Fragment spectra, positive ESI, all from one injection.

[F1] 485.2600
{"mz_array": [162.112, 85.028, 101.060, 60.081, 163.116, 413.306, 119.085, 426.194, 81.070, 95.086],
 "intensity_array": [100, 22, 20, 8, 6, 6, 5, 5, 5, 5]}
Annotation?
Ion formula probably C22H37N4O8+. Observed at 3.4 min.
Assigned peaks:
- 60.081 C3H10N+
- 81.070 C6H9+
- 85.028 C4H5O2+
- 95.086 C7H11+
- 101.060 C5H9O2+
- 119.085 C9H11+
- 162.112 C7H16NO3+
Ranked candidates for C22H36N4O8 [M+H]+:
- C[N+](C)(C)CC(CC(=O)[O-])OC(=O)C(CCC(N)=O)NC(=O)C(CC(N)C(=O)O)=C1CCCC1 (in silico) 0.11
- other 0.89

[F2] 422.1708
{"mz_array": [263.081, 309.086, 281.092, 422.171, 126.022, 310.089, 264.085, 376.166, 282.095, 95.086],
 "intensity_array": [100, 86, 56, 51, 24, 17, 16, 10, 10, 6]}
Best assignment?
Ion C23H24N3O5+, likely [M+H]+ of C23H23N3O5; structure open. Observed at 3.4 min.
Assigned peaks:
- 95.086 C7H11+
- 263.081 C16H11N2O2+
- 281.092 C16H13N2O3+
- 309.086 C17H13N2O4+
- 376.166 C22H22N3O3+
- 422.171 precursor
Ranked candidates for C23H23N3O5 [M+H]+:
- CC(C)CC(NC(=O)c1cc2c([nH]c3ccccc32)c(-c2ccc(CO)o2)n1)C(=O)O (in silico) 0.11
- CCC(C)C(NC(=O)c1cc2c([nH]c3ccccc32)c(-c2ccc(CO)o2)n1)C(=O)O (in silico) 0.08
- other 0.81

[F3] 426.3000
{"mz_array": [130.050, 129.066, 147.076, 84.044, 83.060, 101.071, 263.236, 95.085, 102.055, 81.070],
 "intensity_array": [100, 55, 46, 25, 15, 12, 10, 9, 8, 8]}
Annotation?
Small ions: 147.076 C5H11N2O3+, 130.050 C5H8NO3+, 129.066 C5H9N2O2+, 102.055 C4H8NO2+, 101.071 C4H9N2O+, 95.085 C7H11+, 84.044 C4H6NO+, 83.060 C4H7N2+, 81.070 C6H9+. No confident formula. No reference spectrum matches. Observed at 3.6 min.

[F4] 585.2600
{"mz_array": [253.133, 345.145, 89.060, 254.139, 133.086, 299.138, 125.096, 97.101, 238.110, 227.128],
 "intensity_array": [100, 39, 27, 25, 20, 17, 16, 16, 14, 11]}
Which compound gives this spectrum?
Small ions: 97.101 C7H13+, 89.060 C4H9O2+. No confident formula. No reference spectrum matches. Observed at 3.6 min.

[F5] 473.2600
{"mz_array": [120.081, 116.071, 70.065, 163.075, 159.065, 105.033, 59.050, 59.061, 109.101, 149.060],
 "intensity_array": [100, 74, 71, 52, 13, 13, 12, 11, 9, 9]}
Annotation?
Small ions: 120.081 C8H10N+, 116.071 C5H10NO2+, 109.101 C8H13+, 70.065 C4H8N+, 59.061 C2H7N2+, 59.050 C3H7O+. Ranked ion formulas (unconfirmed): C21H37N4O8+ (100% of fragment height). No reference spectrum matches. Observed at 3.6 min.

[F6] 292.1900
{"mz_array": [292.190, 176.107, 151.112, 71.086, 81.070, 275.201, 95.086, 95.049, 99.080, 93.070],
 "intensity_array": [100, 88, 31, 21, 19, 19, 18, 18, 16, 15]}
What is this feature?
Ion C17H26NO3+, likely [M+H]+ of C17H25NO3; structure open. Observed at 3.7 min.
Assigned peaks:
- 71.086 C5H11+
- 81.070 C6H9+
- 93.070 C7H9+
- 95.049 C6H7O+
- 95.086 C7H11+
- 99.080 C6H11O+
- 151.112 C10H15O+
- 176.107 C11H14NO+
- 292.190 precursor

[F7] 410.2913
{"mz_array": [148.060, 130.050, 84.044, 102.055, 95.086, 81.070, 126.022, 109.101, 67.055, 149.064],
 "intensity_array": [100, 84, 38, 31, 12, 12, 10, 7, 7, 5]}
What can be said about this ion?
Ion C23H40NO5+, likely [M+H]+ of C23H39NO5; structure open. Likely class: Carboxylic acids and derivatives. Observed at 3.7 min.
Assigned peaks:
- 67.055 C5H7+
- 81.070 C6H9+
- 84.044 C4H6NO+
- 95.086 C7H11+
- 102.055 C4H8NO2+
- 109.101 C8H13+
- 130.050 C5H8NO3+
- 148.060 C5H10NO4+

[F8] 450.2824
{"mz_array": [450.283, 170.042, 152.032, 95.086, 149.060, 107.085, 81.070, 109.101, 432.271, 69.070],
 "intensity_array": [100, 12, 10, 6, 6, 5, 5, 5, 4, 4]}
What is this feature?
Ion formula probably C23H41NNaO6+. This ion alone may not settle the call. Observed at 3.7 min.
Assigned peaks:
- 69.070 C5H9+
- 81.070 C6H9+
- 95.086 C7H11+
- 107.085 C8H11+
- 109.101 C8H13+
- 149.060 C9H9O2+
- 152.032 C5H7NNaO3+
- 170.042 C5H9NNaO4+
- 432.271 C23H39NNaO5+
- 450.283 precursor

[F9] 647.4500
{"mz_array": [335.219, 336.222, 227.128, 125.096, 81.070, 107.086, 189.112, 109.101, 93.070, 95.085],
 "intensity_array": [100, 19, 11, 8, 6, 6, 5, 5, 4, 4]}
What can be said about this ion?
Ion formula probably C36H64NaO8+. This ion alone may not settle the call. Observed at 3.7 min.
Assigned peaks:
- 81.070 C6H9+
- 93.070 C7H9+
- 95.085 C7H11+
- 107.086 C8H11+
- 109.101 C8H13+
- 125.096 C8H13O+
- 189.112 C9H17O4+
- 227.128 C12H19O4+
- 335.219 C18H32NaO4+

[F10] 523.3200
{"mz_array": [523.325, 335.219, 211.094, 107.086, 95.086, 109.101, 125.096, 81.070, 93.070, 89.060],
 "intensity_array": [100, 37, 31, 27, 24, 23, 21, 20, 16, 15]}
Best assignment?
Small ions: 109.101 C8H13+, 107.086 C8H11+, 95.086 C7H11+, 93.070 C7H9+, 89.060 C4H9O2+, 81.070 C6H9+. No confident formula. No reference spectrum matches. Observed at 3.8 min.

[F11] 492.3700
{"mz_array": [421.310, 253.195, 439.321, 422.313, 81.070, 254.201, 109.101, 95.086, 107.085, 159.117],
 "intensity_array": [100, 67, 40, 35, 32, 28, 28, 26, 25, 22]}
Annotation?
Ion formula probably C29H50NO5+. The call may need more than this one scan. Observed at 3.8 min.
Assigned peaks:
- 81.070 C6H9+
- 95.086 C7H11+
- 107.085 C8H11+
- 109.101 C8H13+
- 159.117 C12H15+
- 253.195 C19H25+
- 254.201 C19H26+•
- 421.310 C29H41O2+
- 439.321 C29H43O3+

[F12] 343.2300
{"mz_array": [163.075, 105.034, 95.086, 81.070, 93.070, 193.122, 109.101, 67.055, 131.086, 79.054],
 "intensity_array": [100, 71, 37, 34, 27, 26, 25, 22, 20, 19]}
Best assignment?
Ranked ion formulas (unconfirmed): C19H35O3S+ (96% of fragment height). Assuming C19H35O3S+: peaks explained: 193.122 C12H17O2+, 163.075 C10H11O2+, 131.086 C10H11+, 109.101 C8H13+, 105.034 C7H5O+, 95.086 C7H11+, 93.070 C7H9+, 81.070 C6H9+, 79.054 C6H7+, 67.055 C5H7+. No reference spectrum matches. Observed at 3.9 min.

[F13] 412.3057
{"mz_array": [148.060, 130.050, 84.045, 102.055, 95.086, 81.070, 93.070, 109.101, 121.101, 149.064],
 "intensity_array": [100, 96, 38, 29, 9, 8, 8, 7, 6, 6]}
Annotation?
Tentatively the lipid FA 18:1 amide of glutamic acid (C23H41NO5, [M+H]+). Observed at 3.9 min.
Assigned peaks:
- 81.070 C6H9+
- 84.045 C4H6NO+
- 93.070 C7H9+
- 95.086 C7H11+
- 102.055 C4H8NO2+
- 109.101 C8H13+
- 121.101 C9H13+
- 130.050 C5H8NO3+
- 148.060 C5H10NO4+

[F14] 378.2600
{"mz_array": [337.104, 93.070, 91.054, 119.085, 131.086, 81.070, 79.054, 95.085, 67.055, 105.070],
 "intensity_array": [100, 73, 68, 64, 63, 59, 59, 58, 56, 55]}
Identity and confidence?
Ion formula probably C20H37NNaO4+. This ion alone may not settle the call. Observed at 4.0 min.
Assigned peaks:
- 67.055 C5H7+
- 79.054 C6H7+
- 81.070 C6H9+
- 91.054 C7H7+
- 93.070 C7H9+
- 95.085 C7H11+
- 105.070 C8H9+
- 119.085 C9H11+
- 131.086 C10H11+

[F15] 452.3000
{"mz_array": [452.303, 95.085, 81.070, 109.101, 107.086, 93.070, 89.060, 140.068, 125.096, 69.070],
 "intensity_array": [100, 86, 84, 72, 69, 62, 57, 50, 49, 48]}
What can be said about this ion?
Ranked ion formulas (unconfirmed): C25H42NO6+ (95% of fragment height). Assuming C25H42NO6+: peaks explained: 125.096 C8H13O+, 109.101 C8H13+, 107.086 C8H11+, 95.085 C7H11+, 93.070 C7H9+, 81.070 C6H9+, 69.070 C5H9+. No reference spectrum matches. Observed at 4.0 min.

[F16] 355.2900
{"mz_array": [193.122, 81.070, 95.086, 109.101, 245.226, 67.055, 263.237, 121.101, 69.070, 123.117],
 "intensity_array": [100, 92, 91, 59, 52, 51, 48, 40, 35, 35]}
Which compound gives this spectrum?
Small ions: 123.117 C9H15+, 121.101 C9H13+, 109.101 C8H13+, 95.086 C7H11+, 81.070 C6H9+, 69.070 C5H9+, 67.055 C5H7+. No confident formula. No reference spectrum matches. Observed at 4.0 min.

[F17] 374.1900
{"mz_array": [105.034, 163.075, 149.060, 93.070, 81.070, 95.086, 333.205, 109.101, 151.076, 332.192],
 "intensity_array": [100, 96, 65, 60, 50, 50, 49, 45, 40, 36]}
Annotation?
Small ions: 109.101 C8H13+, 95.086 C7H11+, 93.070 C7H9+, 81.070 C6H9+. Ranked ion formulas (unconfirmed): C20H28N3O2S+ (90% of fragment height). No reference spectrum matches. Observed at 4.1 min.

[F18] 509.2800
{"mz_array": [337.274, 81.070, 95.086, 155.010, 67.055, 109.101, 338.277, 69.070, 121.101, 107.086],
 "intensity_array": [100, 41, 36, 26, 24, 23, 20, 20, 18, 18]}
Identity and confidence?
Small ions: 121.101 C9H13+, 109.101 C8H13+, 107.086 C8H11+, 95.086 C7H11+, 81.070 C6H9+, 69.070 C5H9+, 67.055 C5H7+. No confident formula. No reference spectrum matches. Observed at 4.1 min.

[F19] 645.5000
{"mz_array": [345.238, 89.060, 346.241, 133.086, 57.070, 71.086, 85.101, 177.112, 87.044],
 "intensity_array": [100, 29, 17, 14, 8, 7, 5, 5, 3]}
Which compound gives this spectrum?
Small ions: 89.060 C4H9O2+, 71.086 C5H11+, 57.070 C4H9+. No confident formula. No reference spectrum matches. Observed at 4.6 min.

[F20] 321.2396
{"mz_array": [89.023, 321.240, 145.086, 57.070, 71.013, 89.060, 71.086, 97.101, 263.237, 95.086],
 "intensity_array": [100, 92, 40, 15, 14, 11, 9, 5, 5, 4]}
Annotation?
Ion C18H34NaO3+, likely [M+Na]+ of C18H34O3; structure open. Likely class: Fatty Acyls. This ion alone may not settle the call. Observed at 4.7 min.
Assigned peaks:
- 57.070 C4H9+
- 71.013 C3H3O2+
- 71.086 C5H11+
- 89.023 C3H5O3+
- 95.086 C7H11+
- 97.101 C7H13+
- 145.086 C7H13O3+
- 263.237 C18H31O+
- 321.240 precursor

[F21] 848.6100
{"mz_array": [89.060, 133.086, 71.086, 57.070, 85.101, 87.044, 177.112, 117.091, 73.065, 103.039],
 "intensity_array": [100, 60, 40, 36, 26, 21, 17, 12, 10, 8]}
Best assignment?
Small ions: 103.039 C4H7O3+, 89.060 C4H9O2+, 87.044 C4H7O2+, 85.101 C6H13+, 73.065 C4H9O+, 71.086 C5H11+, 57.070 C4H9+. No confident formula. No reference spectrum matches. Observed at 4.8 min.

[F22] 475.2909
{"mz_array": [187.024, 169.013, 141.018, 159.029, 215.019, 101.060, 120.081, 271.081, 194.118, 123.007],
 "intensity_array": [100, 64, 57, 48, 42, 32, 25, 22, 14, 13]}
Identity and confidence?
Small ions: 120.081 C8H10N+. No confident formula. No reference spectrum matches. Observed at 4.8 min.

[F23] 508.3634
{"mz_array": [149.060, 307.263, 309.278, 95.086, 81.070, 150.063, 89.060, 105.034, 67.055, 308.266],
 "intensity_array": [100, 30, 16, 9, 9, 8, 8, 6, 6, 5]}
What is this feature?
Ranked ion formulas (unconfirmed): C29H50NO6+ (91% of fragment height). Assuming C29H50NO6+: fragment formulas: 309.278 C20H37O2+, 307.263 C20H35O2+, 149.060 C9H9O2+, 105.034 C7H5O+, 95.086 C7H11+, 81.070 C6H9+, 67.055 C5H7+. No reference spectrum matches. Observed at 5.2 min.

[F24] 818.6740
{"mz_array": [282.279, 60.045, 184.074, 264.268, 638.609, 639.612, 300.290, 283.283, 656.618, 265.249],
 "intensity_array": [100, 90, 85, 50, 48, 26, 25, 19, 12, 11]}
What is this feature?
Losses from the precursor: C6H10O5 to 656.618, C6H12O6 to 638.609. Small ions: 60.045 C2H6NO+. No confident formula. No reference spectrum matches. Observed at 5.3 min.

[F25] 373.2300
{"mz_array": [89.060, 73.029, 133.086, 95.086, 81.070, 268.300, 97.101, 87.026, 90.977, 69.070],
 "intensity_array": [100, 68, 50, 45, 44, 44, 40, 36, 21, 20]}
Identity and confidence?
Small ions: 133.086 C6H13O3+, 97.101 C7H13+, 95.086 C7H11+, 89.060 C4H9O2+, 81.070 C6H9+, 73.029 C3H5O2+, 69.070 C5H9+. No confident formula. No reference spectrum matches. Observed at 5.3 min.

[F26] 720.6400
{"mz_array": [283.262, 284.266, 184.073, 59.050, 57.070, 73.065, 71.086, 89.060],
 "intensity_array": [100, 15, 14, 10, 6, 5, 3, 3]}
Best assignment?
Tentatively CCCCCCCCCCCCCCCC(=O)OCCOCCOCCOCCOCCOCCOCCCCCCCCCCCCC or a related isomer (C41H82O8, [M+NH4]+). Observed at 5.8 min.
Assigned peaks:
- 57.070 C4H9+
- 59.050 C3H7O+
- 73.065 C4H9O+
- 184.073 C9H12O4+•
- 283.262 C18H35O2+
Ranked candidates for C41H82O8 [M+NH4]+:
- CCCCCCCCCCCCCCCC(=O)OCCOCCOCCOCCOCCOCCOCCCCCCCCCCCCC 0.52
- other 0.48

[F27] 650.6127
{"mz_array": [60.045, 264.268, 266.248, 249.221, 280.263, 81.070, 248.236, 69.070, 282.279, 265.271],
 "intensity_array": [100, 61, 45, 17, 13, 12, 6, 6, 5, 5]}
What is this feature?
Small ions: 81.070 C6H9+, 69.070 C5H9+, 60.045 C2H6NO+. No confident formula. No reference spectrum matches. Observed at 5.9 min.

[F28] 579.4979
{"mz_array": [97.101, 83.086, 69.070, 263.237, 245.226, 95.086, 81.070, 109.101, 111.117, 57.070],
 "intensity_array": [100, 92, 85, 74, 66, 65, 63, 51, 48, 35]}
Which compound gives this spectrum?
Ion formula probably C36H67O5+. This ion alone may not settle the call. Observed at 6.0 min.
Assigned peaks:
- 57.070 C4H9+
- 69.070 C5H9+
- 81.070 C6H9+
- 83.086 C6H11+
- 95.086 C7H11+
- 97.101 C7H13+
- 109.101 C8H13+
- 111.117 C8H15+
- 245.226 C18H29+
- 263.237 C18H31O+

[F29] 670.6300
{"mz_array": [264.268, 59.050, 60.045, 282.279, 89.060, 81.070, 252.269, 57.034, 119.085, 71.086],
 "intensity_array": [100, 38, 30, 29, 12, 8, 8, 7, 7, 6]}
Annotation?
Small ions: 119.085 C9H11+, 89.060 C4H9O2+, 81.070 C6H9+, 71.086 C5H11+, 60.045 C2H6NO+, 59.050 C3H7O+, 57.034 C3H5O+. Ranked ion formulas (unconfirmed): C41H84NO5+ (82% of fragment height). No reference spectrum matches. Observed at 6.1 min.

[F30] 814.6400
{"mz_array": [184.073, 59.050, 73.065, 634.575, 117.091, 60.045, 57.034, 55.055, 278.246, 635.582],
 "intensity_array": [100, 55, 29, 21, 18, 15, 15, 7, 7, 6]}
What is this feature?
Losses from the precursor: C6H12O6 to 634.575. Small ions: 73.065 C4H9O+, 60.045 C2H6NO+, 59.050 C3H7O+, 57.034 C3H5O+, 55.055 C4H7+. No confident formula. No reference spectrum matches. Observed at 6.1 min.

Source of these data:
Organism or sample type: Homo sapiens
Acquired on: Q Exactive
Extract: ethanol-water (9:1)
Material: feces
Method: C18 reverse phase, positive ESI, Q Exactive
Time: day 9
MassIVE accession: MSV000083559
